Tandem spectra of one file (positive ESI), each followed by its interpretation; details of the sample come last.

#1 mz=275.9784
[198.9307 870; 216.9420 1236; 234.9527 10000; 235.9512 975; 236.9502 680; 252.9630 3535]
Likely inorganic or metal-containing ion. (p = 0.80). RT 170 s.

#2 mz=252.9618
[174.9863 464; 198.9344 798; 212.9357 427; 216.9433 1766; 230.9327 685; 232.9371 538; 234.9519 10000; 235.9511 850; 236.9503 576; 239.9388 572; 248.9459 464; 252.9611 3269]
Likely inorganic or metal-containing ion. (p = 0.80). RT 165 s.

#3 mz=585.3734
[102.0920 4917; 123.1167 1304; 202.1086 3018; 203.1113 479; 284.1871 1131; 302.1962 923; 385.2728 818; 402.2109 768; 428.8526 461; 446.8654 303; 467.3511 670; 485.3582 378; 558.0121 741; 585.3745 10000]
C30H53N2O9+; most likely C30H52N2O9 as [M+H]+. No structure assigned. (p = 0.72). RT 158 s.

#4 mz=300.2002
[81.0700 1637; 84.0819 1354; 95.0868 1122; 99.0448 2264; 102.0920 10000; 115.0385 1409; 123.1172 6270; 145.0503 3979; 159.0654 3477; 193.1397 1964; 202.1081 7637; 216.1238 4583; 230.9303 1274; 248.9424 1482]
Likely magnesium adduct ion: MgC12H31NO4Na+. (p = 0.56). RT 177 s.

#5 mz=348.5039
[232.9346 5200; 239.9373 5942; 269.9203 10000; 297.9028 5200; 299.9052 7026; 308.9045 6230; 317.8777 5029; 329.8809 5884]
Likely inorganic or metal-containing ion. (p = 0.65). RT 155 s.

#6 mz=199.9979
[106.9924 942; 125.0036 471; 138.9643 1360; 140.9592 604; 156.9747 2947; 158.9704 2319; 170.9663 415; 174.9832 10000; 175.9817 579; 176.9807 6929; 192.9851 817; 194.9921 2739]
Likely inorganic or metal-containing ion. (p = 0.80). RT 176 s.

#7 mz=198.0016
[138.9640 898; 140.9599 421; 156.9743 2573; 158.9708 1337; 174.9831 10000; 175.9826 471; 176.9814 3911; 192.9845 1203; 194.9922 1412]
Likely inorganic or metal-containing ion. (p = 0.80). RT 169 s.

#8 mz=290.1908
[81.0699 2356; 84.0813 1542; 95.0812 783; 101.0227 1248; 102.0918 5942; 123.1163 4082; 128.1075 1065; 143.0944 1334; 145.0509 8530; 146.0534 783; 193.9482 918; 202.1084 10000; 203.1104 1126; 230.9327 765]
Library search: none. Formula: undetermined. RT 173 s.

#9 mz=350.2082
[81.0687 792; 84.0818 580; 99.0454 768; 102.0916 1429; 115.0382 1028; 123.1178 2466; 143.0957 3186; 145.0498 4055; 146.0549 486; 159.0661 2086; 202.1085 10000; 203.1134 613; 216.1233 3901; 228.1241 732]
C18H28N3O4+; most likely C18H27N3O4 as [M+H]+. No structure assigned. A better scan would help confirm this. (p = 0.74). RT 189 s.
Candidates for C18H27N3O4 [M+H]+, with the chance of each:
  Leu-Ala-Phe, CC(C)CC(N)C(=O)NC(C)C(=O)NC(Cc1ccccc1)C(=O)O, p=6%
  Phe-Ala-Ile, CCC(C)C(NC(=O)C(C)NC(=O)C(N)Cc1ccccc1)C(=O)O, p=6%
  Phe-Ile-Ala, CCC(C)C(NC(=O)C(N)Cc1ccccc1)C(=O)NC(C)C(=O)O, p=4%
  Ala-Phe-Leu, CC(C)CC(NC(=O)C(Cc1ccccc1)NC(=O)C(C)N)C(=O)O, p=4%
  Phe-Leu-Ala, CC(C)CC(NC(=O)C(N)Cc1ccccc1)C(=O)NC(C)C(=O)O, p=4%
  none of these, p=76%

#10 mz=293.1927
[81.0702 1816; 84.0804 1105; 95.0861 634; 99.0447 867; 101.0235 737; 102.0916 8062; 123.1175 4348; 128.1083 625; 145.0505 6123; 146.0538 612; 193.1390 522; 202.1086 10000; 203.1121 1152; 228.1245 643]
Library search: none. Formula: undetermined. RT 160 s.

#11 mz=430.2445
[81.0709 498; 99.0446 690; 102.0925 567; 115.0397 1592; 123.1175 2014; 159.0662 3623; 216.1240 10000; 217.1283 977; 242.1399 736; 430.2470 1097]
Fragments: 216.1240 C10H18NO4+, 159.0662 C7H11O4+. [M+H]+ of C21H35NO8, probably COC(=O)CCC(=O)OCCN1C(C)(C)CC(OC(=O)CCC(=O)OC)CC1(C)C. Class: Carboxylic acids and derivatives. (p = 0.78). RT 204 s.
Candidates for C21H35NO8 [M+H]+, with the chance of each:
  COC(=O)CCC(=O)OCCN1C(C)(C)CC(OC(=O)CCC(=O)OC)CC1(C)C, p=78%
  none of these, p=22%

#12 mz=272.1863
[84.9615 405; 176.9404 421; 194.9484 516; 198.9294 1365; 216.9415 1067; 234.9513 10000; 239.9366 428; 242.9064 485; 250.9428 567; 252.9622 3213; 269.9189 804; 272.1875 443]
Likely inorganic or metal-containing ion. (p = 0.80). RT 153 s.

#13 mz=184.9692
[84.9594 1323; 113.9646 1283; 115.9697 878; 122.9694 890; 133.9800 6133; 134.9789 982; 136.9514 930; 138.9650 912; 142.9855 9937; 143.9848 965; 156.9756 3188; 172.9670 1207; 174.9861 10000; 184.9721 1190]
Likely inorganic or metal-containing ion. (p = 0.80). RT 182 s.

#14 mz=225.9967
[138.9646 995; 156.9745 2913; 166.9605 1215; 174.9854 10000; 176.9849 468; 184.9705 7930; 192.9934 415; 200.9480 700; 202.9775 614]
Likely inorganic or metal-containing ion. (p = 0.80). RT 178 s.

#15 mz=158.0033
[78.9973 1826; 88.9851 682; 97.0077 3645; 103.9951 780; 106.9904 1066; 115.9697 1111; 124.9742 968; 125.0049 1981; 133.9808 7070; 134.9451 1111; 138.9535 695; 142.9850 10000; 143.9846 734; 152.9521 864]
Likely inorganic or metal-containing ion. (p = 0.80). RT 163 s.

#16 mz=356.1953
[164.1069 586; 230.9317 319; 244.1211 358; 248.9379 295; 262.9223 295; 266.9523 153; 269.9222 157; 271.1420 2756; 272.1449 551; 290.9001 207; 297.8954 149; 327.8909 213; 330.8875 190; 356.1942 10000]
C18H27N3NaO3+; most likely C18H27N3O3 as [M+Na]+. No structure assigned. Another ion of the same compound would help confirm this. (p = 0.85). RT 178 s.

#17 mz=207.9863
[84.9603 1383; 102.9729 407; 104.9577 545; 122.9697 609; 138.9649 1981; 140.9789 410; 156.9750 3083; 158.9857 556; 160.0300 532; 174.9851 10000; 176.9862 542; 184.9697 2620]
Likely inorganic or metal-containing ion. (p = 0.80). RT 178 s.

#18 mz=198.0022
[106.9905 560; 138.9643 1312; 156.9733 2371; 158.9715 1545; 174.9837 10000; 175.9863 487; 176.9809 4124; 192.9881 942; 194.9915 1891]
Likely inorganic or metal-containing ion. (p = 0.80). RT 202 s.

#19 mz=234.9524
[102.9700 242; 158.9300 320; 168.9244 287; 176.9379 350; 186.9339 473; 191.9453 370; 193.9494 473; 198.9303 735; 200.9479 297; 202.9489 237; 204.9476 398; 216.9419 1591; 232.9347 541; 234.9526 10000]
Likely inorganic or metal-containing ion. (p = 0.80). RT 191 s.

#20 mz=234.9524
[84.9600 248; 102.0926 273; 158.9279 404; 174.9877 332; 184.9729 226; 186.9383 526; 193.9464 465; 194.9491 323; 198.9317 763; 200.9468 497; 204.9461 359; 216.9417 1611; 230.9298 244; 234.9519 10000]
Likely inorganic or metal-containing ion. (p = 0.80). RT 162 s.

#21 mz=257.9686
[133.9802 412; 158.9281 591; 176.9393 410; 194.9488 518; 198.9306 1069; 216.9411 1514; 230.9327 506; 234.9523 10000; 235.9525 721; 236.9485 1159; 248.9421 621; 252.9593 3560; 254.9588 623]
Likely inorganic or metal-containing ion. (p = 0.80). RT 191 s.

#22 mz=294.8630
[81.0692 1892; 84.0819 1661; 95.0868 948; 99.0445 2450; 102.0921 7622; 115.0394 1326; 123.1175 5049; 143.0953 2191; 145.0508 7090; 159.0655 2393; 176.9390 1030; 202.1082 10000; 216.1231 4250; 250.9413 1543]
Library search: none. Formula: undetermined. RT 186 s.

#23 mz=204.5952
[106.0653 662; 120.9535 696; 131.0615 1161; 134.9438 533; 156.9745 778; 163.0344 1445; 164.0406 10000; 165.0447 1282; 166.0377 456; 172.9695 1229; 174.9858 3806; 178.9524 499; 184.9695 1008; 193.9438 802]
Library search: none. Formula: undetermined. RT 190 s.

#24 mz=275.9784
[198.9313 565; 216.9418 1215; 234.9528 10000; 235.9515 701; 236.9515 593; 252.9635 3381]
Likely inorganic or metal-containing ion. (p = 0.80). RT 201 s.

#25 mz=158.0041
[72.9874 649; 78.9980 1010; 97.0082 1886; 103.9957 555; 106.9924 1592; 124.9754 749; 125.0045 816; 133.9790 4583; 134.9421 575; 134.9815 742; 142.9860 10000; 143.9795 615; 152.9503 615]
Likely inorganic or metal-containing ion. (p = 0.80). RT 200 s.

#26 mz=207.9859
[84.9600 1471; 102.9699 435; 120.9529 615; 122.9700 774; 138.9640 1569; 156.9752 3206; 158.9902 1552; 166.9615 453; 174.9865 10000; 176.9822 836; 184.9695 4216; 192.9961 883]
Likely inorganic or metal-containing ion. (p = 0.80). RT 146 s.

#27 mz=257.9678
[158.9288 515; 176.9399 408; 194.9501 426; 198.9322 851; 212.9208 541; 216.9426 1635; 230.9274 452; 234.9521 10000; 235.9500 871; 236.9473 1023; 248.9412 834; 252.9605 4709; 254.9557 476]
Likely inorganic or metal-containing ion. (p = 0.80). RT 160 s.

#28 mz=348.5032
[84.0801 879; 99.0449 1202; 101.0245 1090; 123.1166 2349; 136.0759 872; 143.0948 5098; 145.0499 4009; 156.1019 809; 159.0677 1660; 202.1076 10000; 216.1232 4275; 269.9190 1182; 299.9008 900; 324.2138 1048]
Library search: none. Formula: undetermined. RT 188 s.

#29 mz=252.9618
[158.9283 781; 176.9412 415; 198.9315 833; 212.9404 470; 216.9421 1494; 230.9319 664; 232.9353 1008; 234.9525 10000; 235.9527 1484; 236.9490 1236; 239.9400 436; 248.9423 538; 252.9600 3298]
Likely inorganic or metal-containing ion. (p = 0.80). RT 197 s.

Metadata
Organism: Mus musculus
Instrument: impact
Preparation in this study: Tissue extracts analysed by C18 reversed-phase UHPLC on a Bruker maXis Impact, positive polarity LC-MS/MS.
Treatment: GBS colonization
Method: C18 RP-UHPLC positive maXis Impact
Material: cervix
Accession: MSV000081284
